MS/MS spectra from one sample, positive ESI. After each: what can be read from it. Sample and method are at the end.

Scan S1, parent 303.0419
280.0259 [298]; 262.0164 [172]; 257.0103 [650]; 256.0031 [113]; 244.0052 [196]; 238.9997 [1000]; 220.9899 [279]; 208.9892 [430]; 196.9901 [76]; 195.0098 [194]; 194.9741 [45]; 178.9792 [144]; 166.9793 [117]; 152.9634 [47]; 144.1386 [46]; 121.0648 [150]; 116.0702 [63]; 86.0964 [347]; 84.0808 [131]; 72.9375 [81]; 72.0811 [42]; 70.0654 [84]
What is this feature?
Probably not a sample metabolite as such: iron adduct ion, FeC13H15N2O3+. It comes off at 2.6 min.

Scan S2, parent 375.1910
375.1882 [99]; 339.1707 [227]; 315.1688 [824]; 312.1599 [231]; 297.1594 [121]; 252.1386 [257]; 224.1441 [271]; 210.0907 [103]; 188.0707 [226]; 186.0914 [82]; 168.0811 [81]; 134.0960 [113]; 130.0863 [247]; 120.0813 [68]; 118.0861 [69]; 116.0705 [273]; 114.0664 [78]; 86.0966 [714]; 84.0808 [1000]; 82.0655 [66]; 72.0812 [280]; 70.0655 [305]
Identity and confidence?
Ion C20H27N2O5+, likely [M+H]+ of C20H26N2O5; structure open. It comes off at 2.7 min.
Peaks: 70.0655 C4H8N+ | 72.0812 C4H10N+ | 82.0655 C5H8N+ | 84.0808 C5H10N+ | 86.0966 C5H12N+ | 116.0705 C5H10NO2+ | 118.0861 C5H12NO2+ | 120.0813 C8H10N+ | 130.0863 C6H12NO2+ | 134.0960 C9H12N+ | 168.0811 C12H10N+ | 186.0914 C12H12NO+ (C8H15NO4 lost) | 188.0707 C11H10NO2+ (C9H17NO3 lost) | 210.0907 C14H12NO+ (C6H15NO4 lost) | 224.1441 C16H18N+ (C4H9NO5 lost) | 252.1386 C17H18NO+ (C3H9NO4 lost) | 297.1594 C18H21N2O2+ (C2H6O3 lost) | 312.1599 C19H22NO3+ (CH5NO2 lost) | 315.1688 C18H23N2O3+ (C2H4O2 lost) | 339.1707 C20H23N2O3+ (2 H2O lost) | 375.1882 C20H27N2O5+ (precursor)

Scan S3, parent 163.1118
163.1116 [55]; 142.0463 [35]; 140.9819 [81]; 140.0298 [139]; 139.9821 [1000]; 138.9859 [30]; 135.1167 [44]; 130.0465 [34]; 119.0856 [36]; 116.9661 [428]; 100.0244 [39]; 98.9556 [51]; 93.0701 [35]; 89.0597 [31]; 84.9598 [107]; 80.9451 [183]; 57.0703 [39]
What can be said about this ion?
Best ion formula, uncertain: C11H15O+. Much of the strong signal is not assigned to this ion. It comes off at 2.8 min.

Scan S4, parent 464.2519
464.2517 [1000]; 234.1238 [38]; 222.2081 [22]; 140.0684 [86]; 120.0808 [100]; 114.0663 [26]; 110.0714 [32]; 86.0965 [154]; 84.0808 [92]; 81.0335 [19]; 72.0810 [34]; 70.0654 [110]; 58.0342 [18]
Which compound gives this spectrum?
Best ion formula, uncertain: C22H34N5O6+. A better scan would help confirm this. It comes off at 2.8 min.
Peaks: 70.0654 C4H8N+ | 72.0810 C4H10N+ | 81.0335 C5H5O+ | 84.0808 C5H10N+ | 86.0965 C5H12N+ | 110.0714 C5H8N3+ | 114.0663 C4H8N3O+ | 120.0808 C8H10N+ | 140.0684 C5H8N4O+• | 234.1238 C12H16N3O2+ | 464.2517 C22H34N5O6+ (precursor)

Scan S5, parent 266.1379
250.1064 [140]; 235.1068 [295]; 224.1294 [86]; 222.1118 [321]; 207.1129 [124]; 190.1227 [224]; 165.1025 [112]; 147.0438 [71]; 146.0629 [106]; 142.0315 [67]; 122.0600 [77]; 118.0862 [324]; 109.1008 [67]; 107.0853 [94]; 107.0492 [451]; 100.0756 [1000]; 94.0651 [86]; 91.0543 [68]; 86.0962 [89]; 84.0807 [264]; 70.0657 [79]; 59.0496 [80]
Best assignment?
Best ion formula, uncertain: C14H20NO4+. A better scan would help confirm this. It comes off at 2.9 min.
Peaks: 59.0496 C3H7O+ | 70.0657 C4H8N+ (C10H12O4 lost) | 84.0807 C5H10N+ (C9H10O4 lost) | 86.0962 C5H12N+ (C9H8O4 lost) | 91.0543 C7H7+ (C7H13NO4 lost) | 94.0651 C6H8N+ (C8H12O4 lost) | 100.0756 C5H10NO+ (C9H10O3 lost) | 107.0492 C7H7O+ (C7H13NO3 lost) | 107.0853 C8H11+ (C6H9NO4 lost) | 109.1008 C8H13+ (C6H7NO4 lost) | 118.0862 C5H12NO2+ (C9H8O2 lost) | 122.0600 C7H8NO+ (C7H12O3 lost) | 147.0438 C9H7O2+ (C5H13NO2 lost) | 190.1227 C12H16NO+ (C2H4O3 lost) | 222.1118 C12H16NO3+ (C2H4O lost) | 250.1064 C13H16NO4+ (CH4 lost)

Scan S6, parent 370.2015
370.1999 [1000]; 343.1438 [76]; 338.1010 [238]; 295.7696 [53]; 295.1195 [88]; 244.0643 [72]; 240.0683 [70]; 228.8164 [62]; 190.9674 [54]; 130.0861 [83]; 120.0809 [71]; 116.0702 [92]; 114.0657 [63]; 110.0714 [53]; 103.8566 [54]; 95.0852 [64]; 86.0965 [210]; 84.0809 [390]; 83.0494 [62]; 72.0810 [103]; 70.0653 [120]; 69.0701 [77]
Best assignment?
By mass alone: 120.0809 C8H10N+, 116.0702 C5H10NO2+, 114.0657 C4H8N3O+, 95.0852 C7H11+, 86.0965 C5H12N+, 84.0809 C5H10N+, 83.0494 C5H7O+, 72.0810 C4H10N+, 70.0653 C4H8N+, 69.0701 C5H9+. Often a marker: 120.0809 (phenylalanine immonium), 86.0965 (leucine or isoleucine immonium), 84.0809 (lysine or pipecolate immonium); isomers are possible. It comes off at 2.9 min.

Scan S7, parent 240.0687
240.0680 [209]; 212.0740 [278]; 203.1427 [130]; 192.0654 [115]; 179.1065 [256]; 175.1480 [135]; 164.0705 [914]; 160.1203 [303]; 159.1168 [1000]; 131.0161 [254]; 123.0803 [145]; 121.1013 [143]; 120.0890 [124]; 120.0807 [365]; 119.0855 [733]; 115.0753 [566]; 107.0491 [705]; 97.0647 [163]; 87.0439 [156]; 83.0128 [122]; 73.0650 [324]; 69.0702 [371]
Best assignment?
Neutral losses: CO to 212.0740, CH4S to 192.0654. By mass alone: 121.1013 C9H13+, 120.0807 C8H10N+, 119.0855 C9H11+, 115.0753 C6H11O2+, 107.0491 C7H7O+, 87.0439 C4H7O2+, 83.0128 C4H3O2+, 73.0650 C4H9O+, 69.0702 C5H9+. Often a marker: 120.0807 (phenylalanine immonium); isomers are possible. It comes off at 3.0 min.

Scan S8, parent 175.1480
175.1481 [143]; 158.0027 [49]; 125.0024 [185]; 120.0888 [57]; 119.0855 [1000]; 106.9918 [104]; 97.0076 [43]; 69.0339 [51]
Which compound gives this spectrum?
Best ion formula, uncertain: C13H19+. A better scan would help confirm this. It comes off at 3.0 min.
Peaks: 119.0855 C9H11+ (C4H8 lost) | 175.1481 C13H19+ (precursor)

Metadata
Organism: Mus musculus
Mass spectrometer: Q Exactive
Preparation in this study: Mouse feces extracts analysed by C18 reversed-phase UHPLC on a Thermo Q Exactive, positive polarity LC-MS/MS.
Genotype: Fpr1 knockout
Material: feces
Medium: normal chow diet
Dataset: SEED - Fpr1
